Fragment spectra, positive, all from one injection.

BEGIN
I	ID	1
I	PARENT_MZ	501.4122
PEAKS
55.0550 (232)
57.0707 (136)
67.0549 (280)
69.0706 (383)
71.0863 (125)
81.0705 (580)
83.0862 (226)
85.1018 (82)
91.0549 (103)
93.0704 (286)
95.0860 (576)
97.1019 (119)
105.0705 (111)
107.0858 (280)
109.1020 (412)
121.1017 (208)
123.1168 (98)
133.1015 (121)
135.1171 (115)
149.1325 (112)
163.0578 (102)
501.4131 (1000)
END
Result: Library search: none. No formula scored well. Low-mass fragments fit 149.1325 C11H17+, 135.1171 C10H15+, 133.1015 C10H13+, 123.1168 C9H15+, 121.1017 C9H13+, 109.1020 C8H13+, 107.0858 C8H11+, 105.0705 C8H9+, 97.1019 C7H13+, 95.0860 C7H11+, 93.0704 C7H9+, 91.0549 C7H7+, 85.1018 C6H13+, 83.0862 C6H11+, 81.0705 C6H9+, 71.0863 C5H11+, 69.0706 C5H9+, 67.0549 C5H7+, 57.0707 C4H9+, 55.0550 C4H7+. Eluted at 9.8 min. Energy setting: 30.

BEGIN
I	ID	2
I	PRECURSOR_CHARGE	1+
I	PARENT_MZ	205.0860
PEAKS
57.0708 (127) C4H9+
64.9355 (12)
65.0395 (18)
121.0291 (112) C7H5O2+ (loss of C5H8O)
121.0364 (15)
145.0739 (13)
149.0235 (1000) C8H5O3+ (loss of C4H8)
164.9548 (14)
165.0110 (21)
165.0612 (13)
END
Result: [M+H-H2O]+ of C12H14O4; probably Monobutyl phthalate, CCCCOC(=O)c1ccccc1C(=O)O or a near isomer. Likely class: Benzene and substituted derivatives. Estimated probability 0.86. Eluted at 9.8 min. Energy setting: 30.
Chance of each structure for C12H14O4 [M+H-H2O]+: Monobutyl phthalate, CCCCOC(=O)c1ccccc1C(=O)O, p=0.41; not listed, p=0.59

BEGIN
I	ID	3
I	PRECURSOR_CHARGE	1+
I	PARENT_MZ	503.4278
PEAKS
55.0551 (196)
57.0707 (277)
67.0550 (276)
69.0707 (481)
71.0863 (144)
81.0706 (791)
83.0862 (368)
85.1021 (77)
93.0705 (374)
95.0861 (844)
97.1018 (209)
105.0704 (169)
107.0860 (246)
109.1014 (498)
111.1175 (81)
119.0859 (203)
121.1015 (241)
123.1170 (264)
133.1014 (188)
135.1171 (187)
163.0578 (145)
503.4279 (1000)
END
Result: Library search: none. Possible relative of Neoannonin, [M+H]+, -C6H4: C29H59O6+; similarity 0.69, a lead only. Candidate ion formulas, none certain: C33H59OS+ (100% of fragment height). Low-mass fragments fit 135.1171 C10H15+, 133.1014 C10H13+, 123.1170 C9H15+, 121.1015 C9H13+, 119.0859 C9H11+, 111.1175 C8H15+, 109.1014 C8H13+, 107.0860 C8H11+, 105.0704 C8H9+, 97.1018 C7H13+, 95.0861 C7H11+, 93.0705 C7H9+, 85.1021 C6H13+, 83.0862 C6H11+, 81.0706 C6H9+, 71.0863 C5H11+, 69.0707 C5H9+, 67.0550 C5H7+, 57.0707 C4H9+, 55.0551 C4H7+. Eluted at 9.8 min. Energy setting: 30.

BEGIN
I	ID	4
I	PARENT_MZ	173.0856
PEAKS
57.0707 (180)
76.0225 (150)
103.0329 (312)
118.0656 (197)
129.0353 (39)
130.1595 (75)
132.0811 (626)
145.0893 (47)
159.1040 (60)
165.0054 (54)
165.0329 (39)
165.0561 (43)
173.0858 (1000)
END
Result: C6H13N4S+; most likely C6H12N4S as [M+H]+. No structure assigned. Eluted at 9.8 min. Energy setting: 30.

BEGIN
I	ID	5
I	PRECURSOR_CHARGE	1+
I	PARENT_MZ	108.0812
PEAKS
67.0555 (18) C5H7+ (loss of C2H3N)
91.9728 (17)
93.0580 (61) C6H7N+•
108.0812 (1000) C7H10N+ (precursor)
END
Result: C7H10N+; most likely C7H9N as [M+H]+. No structure assigned. This scan alone may not settle the call. Estimated probability 0.83. Eluted at 9.8 min. Energy setting: 30.
Chance of each structure for C7H9N [M+H]+: 2,4-Lutidine, Cc1ccnc(C)c1, p=0.33; 3,5-Dimethylpyridine, Cc1cncc(C)c1, p=0.08; 2,5-dimethylpyridine, Cc1ccc(C)nc1, p=0.08; not listed, p=0.51

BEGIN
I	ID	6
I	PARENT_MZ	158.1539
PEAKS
57.0707 (115) C4H9+
102.0918 (489) C5H12NO+ (loss of C4H8)
141.9857 (102)
158.1542 (1000) C9H20NO+ (precursor)
END
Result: C9H20NO+; most likely C9H19NO as [M+H]+. No structure assigned. Estimated probability 0.78. The spectrum may be mixed. Eluted at 9.8 min. Energy setting: 30.
Chance of each structure for C9H19NO [M+H]+: N-tert-butyl-2,2-dimethylpropanamide, CC(C)(C)NC(=O)C(C)(C)C, p=0.12; N,N-dibutylformamide, CCCCN(C=O)CCCC, p=0.06; 3-(tert-butylamino)pentan-2-one, CCC(NC(C)(C)C)C(C)=O, p=0.04; not listed, p=0.78

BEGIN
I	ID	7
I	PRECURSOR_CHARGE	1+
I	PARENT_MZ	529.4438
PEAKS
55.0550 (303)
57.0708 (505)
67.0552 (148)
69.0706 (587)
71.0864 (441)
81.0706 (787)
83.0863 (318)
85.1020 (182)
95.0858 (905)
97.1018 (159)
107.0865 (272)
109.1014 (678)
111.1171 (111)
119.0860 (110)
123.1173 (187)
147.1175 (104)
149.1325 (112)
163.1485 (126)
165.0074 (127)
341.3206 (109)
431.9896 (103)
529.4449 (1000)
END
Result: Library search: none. No formula scored well. Low-mass fragments fit 163.1485 C12H19+, 149.1325 C11H17+, 147.1175 C11H15+, 123.1173 C9H15+, 119.0860 C9H11+, 111.1171 C8H15+, 109.1014 C8H13+, 107.0865 C8H11+, 97.1018 C7H13+, 95.0858 C7H11+, 85.1020 C6H13+, 83.0863 C6H11+, 81.0706 C6H9+, 71.0864 C5H11+, 69.0706 C5H9+, 67.0552 C5H7+, 57.0708 C4H9+, 55.0550 C4H7+. Eluted at 9.8 min. Energy setting: 30.

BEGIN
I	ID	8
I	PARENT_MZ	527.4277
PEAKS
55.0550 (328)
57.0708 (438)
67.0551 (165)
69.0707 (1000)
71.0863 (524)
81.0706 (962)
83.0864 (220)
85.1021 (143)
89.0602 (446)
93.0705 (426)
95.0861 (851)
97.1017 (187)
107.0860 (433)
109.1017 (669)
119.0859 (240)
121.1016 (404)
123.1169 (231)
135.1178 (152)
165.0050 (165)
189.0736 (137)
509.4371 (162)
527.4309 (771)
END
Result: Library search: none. No formula scored well. Low-mass fragments fit 135.1178 C10H15+, 123.1169 C9H15+, 121.1016 C9H13+, 119.0859 C9H11+, 109.1017 C8H13+, 107.0860 C8H11+, 97.1017 C7H13+, 95.0861 C7H11+, 93.0705 C7H9+, 89.0602 C4H9O2+, 85.1021 C6H13+, 83.0864 C6H11+, 81.0706 C6H9+, 71.0863 C5H11+, 69.0707 C5H9+, 67.0551 C5H7+, 57.0708 C4H9+, 55.0550 C4H7+. Eluted at 9.8 min. Energy setting: 30.

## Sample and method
Instrument: Thermo Q Exactive Orbitrap
Run type: pooled QC
Method: positive mode, reversed phase
Run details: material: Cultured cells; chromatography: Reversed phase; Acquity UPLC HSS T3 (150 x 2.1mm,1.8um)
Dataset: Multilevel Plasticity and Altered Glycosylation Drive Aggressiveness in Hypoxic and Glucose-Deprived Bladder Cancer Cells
